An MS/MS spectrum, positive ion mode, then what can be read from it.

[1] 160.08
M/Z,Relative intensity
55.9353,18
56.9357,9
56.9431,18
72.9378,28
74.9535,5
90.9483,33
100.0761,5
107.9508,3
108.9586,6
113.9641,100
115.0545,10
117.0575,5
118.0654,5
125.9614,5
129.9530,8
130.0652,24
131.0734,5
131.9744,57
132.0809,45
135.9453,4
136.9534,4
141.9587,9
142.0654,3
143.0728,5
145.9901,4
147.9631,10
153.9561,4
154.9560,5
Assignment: No annotation. RT = 43 s

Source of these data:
Sample origin: Arthrinium phaeospermum
Acquired on: Q Exactive Plus
Preparation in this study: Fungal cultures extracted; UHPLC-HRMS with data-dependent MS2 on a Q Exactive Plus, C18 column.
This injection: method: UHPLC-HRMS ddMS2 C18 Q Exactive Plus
Data set: environmental fungi dataset 01
Tags: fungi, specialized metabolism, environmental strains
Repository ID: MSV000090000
